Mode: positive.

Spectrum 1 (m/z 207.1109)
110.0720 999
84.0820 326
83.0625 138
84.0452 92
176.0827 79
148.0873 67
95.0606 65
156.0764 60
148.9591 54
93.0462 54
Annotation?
Small ions: 84.0820 C5H10N+, 84.0452 C4H6NO+. Possible markers: 84.0820 (lysine or pipecolate immonium). No confident formula. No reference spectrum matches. RT 12 s.

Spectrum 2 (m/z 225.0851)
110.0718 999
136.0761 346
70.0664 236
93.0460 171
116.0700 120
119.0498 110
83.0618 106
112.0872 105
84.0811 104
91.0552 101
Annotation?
[M+Na]+ of C8H14N2O4; probably Ser-Pro, NC(CO)C(=O)N1CCCC1C(=O)O or a near isomer. This ion alone may not settle the call. Confidence 0.71. RT 18 s.

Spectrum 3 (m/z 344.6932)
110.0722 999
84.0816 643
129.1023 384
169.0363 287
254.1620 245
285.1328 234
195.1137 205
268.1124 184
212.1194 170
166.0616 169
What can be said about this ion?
Small ions: 84.0816 C5H10N+. Possible markers: 84.0816 (lysine or pipecolate immonium). No confident formula. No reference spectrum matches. RT 20 s.

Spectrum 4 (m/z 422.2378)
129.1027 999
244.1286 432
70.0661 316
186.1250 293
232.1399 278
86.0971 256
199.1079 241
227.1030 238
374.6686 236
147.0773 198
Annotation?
Small ions: 86.0971 C5H12N+, 70.0661 C4H8N+. Possible markers: 86.0971 (leucine or isoleucine immonium), 70.0661 (proline immonium). No confident formula. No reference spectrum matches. RT 39 s.

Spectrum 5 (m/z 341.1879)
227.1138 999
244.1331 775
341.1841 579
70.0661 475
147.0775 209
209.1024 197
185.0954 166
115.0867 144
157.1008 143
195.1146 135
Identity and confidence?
Small ions: 115.0867 C5H11N2O+, 70.0661 C4H8N+. Possible markers: 70.0661 (proline immonium). No confident formula. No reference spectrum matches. RT 40 s.

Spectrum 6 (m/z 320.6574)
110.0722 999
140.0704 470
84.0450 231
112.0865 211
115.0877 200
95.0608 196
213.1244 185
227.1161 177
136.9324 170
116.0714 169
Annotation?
Small ions: 116.0714 C5H10NO2+, 115.0877 C5H11N2O+, 95.0608 C5H7N2+, 84.0450 C4H6NO+. Possible markers: 84.0450 (glutamate or glutamine fragment). No confident formula. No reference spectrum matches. RT 78 s.

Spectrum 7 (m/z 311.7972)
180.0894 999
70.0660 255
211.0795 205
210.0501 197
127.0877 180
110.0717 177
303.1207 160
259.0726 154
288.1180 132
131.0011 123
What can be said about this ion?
Small ions: 70.0660 C4H8N+. Possible markers: 70.0660 (proline immonium). No confident formula. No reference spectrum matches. RT 93 s.

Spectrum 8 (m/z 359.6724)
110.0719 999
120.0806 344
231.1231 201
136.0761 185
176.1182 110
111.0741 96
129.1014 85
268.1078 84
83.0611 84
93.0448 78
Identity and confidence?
Small ions: 83.0611 C4H7N2+. No confident formula. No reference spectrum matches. RT 128 s.

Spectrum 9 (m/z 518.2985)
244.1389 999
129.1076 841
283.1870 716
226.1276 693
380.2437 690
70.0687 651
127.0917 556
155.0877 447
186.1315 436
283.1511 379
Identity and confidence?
Small ions: 155.0877 C12H11+. No confident formula. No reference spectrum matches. RT 158 s.

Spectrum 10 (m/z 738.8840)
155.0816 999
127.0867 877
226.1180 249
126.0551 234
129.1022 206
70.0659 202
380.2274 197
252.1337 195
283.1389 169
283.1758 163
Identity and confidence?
Small ions: 70.0659 C4H8N+. Possible markers: 70.0659 (proline immonium). No confident formula. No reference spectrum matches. RT 160 s.

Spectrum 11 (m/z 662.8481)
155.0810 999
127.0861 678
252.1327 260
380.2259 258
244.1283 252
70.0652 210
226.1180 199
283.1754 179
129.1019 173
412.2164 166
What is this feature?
Small ions: 70.0652 C4H8N+. Possible markers: 70.0652 (proline immonium). No confident formula. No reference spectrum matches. RT 162 s.

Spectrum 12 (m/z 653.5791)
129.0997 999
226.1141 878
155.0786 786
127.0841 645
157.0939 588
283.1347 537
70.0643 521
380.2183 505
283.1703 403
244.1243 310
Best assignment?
Small ions: 70.0643 C4H8N+. Possible markers: 70.0643 (proline immonium). No confident formula. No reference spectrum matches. RT 163 s.

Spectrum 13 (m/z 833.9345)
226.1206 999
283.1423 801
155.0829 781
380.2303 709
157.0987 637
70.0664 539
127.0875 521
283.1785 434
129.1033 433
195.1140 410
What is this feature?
Small ions: 70.0664 C4H8N+. Possible markers: 70.0664 (proline immonium). No confident formula. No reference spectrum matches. RT 174 s.

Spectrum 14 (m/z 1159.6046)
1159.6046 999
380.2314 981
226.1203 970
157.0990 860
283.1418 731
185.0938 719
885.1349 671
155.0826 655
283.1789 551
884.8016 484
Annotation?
No confident formula. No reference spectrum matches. RT 175 s.

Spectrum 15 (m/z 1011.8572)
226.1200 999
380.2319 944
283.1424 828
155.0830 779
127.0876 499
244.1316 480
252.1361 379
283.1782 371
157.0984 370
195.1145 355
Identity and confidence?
No confident formula. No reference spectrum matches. RT 175 s.

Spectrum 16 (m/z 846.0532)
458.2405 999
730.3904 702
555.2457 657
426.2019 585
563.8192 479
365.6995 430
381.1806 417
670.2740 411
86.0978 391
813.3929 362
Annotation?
Small ions: 86.0978 C5H12N+. Possible markers: 86.0978 (leucine or isoleucine immonium). No confident formula. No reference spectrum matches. RT 202 s.

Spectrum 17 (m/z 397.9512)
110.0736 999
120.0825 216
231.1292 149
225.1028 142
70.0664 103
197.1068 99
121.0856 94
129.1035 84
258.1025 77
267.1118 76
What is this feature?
Small ions: 120.0825 C8H10N+, 70.0664 C4H8N+. Possible markers: 120.0825 (phenylalanine immonium). No confident formula. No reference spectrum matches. RT 215 s.

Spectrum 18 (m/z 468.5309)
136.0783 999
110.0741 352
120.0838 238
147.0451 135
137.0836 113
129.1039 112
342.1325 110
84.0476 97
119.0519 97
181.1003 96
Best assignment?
Small ions: 129.1039 C6H13N2O+. No confident formula. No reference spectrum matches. RT 219 s.

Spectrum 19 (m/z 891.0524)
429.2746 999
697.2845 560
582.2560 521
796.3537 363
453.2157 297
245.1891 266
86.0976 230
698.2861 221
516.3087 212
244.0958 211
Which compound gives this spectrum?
Small ions: 86.0976 C5H12N+. Possible markers: 86.0976 (leucine or isoleucine immonium). No confident formula. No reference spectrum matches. RT 232 s.

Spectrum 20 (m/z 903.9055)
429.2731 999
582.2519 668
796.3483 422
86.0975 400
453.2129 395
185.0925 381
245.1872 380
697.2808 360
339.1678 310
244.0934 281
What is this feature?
Small ions: 86.0975 C5H12N+. Possible markers: 86.0975 (leucine or isoleucine immonium). No confident formula. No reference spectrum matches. RT 233 s.

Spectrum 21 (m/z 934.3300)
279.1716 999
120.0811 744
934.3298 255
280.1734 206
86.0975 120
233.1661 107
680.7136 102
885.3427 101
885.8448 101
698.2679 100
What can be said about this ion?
Small ions: 86.0975 C5H12N+. No confident formula. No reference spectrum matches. RT 240 s.

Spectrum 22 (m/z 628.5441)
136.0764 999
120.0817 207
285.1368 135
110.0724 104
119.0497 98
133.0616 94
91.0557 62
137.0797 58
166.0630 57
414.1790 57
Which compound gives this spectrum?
Small ions: 120.0817 C8H10N+, 91.0557 C7H7+. Possible markers: 120.0817 (phenylalanine immonium). No confident formula. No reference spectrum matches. RT 240 s.

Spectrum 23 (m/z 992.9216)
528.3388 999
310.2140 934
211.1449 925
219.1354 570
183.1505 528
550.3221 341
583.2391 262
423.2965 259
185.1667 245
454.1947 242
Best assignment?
No confident formula. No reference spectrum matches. RT 242 s.

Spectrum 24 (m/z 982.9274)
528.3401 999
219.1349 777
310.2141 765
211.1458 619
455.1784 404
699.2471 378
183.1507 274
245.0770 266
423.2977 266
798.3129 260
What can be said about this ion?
No confident formula. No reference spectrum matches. RT 244 s.

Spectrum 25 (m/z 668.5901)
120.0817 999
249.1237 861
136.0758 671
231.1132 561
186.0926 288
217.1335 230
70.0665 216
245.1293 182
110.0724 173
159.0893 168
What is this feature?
Small ions: 120.0817 C8H10N+, 70.0665 C4H8N+. Possible markers: 120.0817 (phenylalanine immonium), 70.0665 (proline immonium). No confident formula. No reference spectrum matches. RT 252 s.

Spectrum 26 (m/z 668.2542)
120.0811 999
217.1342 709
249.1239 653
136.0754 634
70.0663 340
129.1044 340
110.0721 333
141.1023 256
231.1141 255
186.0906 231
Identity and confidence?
Small ions: 129.1044 C6H13N2O+, 70.0663 C4H8N+. Possible markers: 70.0663 (proline immonium). No confident formula. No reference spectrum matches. RT 253 s.

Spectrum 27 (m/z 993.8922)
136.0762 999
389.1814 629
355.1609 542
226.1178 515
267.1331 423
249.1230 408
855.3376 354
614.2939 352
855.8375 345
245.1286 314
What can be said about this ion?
No confident formula. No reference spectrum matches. RT 253 s.

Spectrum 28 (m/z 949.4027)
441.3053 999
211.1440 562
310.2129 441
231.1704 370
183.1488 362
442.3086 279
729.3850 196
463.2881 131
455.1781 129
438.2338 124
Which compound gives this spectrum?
No confident formula. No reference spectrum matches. RT 256 s.

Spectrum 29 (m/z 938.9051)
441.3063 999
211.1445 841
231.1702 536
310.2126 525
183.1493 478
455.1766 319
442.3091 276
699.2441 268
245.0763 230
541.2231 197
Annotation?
No confident formula. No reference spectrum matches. RT 258 s.

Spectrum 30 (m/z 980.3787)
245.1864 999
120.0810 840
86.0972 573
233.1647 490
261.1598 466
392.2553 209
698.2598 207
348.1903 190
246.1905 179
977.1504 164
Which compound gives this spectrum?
Small ions: 86.0972 C5H12N+. Possible markers: 86.0972 (leucine or isoleucine immonium). No confident formula. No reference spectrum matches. RT 261 s.

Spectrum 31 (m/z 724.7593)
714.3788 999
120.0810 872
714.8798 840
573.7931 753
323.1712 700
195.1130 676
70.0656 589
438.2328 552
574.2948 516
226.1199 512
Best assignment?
Small ions: 70.0656 C4H8N+. Possible markers: 70.0656 (proline immonium). No confident formula. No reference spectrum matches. RT 269 s.

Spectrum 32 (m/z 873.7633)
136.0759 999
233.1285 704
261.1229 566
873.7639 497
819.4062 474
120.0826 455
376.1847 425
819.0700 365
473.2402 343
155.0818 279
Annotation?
Small ions: 120.0826 C8H10N+. Possible markers: 120.0826 (phenylalanine immonium). No confident formula. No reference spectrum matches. RT 272 s.

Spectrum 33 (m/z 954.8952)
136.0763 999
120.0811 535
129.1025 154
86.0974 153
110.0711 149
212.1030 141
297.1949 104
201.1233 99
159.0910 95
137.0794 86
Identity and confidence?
Small ions: 86.0974 C5H12N+. Possible markers: 86.0974 (leucine or isoleucine immonium). No confident formula. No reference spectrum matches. RT 287 s.

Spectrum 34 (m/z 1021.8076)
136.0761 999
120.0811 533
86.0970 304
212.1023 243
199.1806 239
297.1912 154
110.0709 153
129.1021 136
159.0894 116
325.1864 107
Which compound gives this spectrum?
Small ions: 86.0970 C5H12N+. Possible markers: 86.0970 (leucine or isoleucine immonium). No confident formula. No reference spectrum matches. RT 289 s.

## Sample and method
Source: Homo sapiens
Instrument: maXis
Study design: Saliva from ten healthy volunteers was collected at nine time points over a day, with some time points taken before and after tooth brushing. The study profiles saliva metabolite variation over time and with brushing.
Extract: methanol
Material: saliva
Time: time point 4
Project: SEED - Saliva Metabolomics
